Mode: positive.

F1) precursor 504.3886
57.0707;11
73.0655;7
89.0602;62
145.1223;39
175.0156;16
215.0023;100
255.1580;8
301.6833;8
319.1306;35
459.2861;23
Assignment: Ion formula probably C25H55NNaO7+. This ion alone may not settle the call. Observed at 11.2 min.

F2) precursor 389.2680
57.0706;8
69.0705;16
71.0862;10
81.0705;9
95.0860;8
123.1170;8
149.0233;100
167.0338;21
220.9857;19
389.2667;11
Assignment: Ion C24H37O4+, likely [M+H]+ of C24H36O4; structure open. Likely class: Benzene and substituted derivatives. Observed at 11.2 min.
Possible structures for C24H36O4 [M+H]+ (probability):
- 2-O-(2-cyclohexylethyl) 1-O-octyl benzene-1,2-dicarboxylate, CCCCCCCCOC(=O)c1ccccc1C(=O)OCCC1CCCCC1 (13%)
- CCCCC(CC)COC(=O)c1ccccc1C(=O)OCCC1CCCCC1 (13%)
- 2-O-(2-ethylcyclohexyl) 1-O-octyl benzene-1,2-dicarboxylate, CCCCCCCCOC(=O)c1ccccc1C(=O)OC1CCCCC1CC (5%)
- none of these (69%)
Peak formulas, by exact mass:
- m/z 389.2667 precursor
- m/z 167.0338 C8H7O4+
- m/z 149.0233 C8H5O3+
- m/z 123.1170 C9H15+
- m/z 95.0860 C7H11+
- m/z 81.0705 C6H9+
- m/z 71.0862 C5H11+
- m/z 69.0705 C5H9+
- m/z 57.0706 C4H9+

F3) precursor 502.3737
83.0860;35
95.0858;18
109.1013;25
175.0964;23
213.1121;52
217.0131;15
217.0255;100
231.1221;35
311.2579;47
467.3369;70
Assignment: Ion formula C27H52NO7+; adduct and structure open. Likely class: Glycerolipids. Observed at 11.3 min.
Peak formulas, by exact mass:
- m/z 467.3369 C27H47O6+ (H2O + NH3 lost)
- m/z 311.2579 C19H35O3+
- m/z 231.1221 C11H19O5+
- m/z 213.1121 C11H17O4+
- m/z 175.0964 C8H15O4+
- m/z 109.1013 C8H13+
- m/z 95.0858 C7H11+
- m/z 83.0860 C6H11+

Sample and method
Source given for the study: Synechococcus and Environmental
Instrument: Q-Exactive HF
Preparation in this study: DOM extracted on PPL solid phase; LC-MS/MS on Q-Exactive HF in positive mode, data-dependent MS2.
Study design: An interlaboratory comparison of dissolved organic matter (DOM) samples analysed by LC-MS/MS in one lab. Samples include environmental and Synechococcus-derived DOM extracts, with dilution or mixing series, plus blanks and a QC mix.
Run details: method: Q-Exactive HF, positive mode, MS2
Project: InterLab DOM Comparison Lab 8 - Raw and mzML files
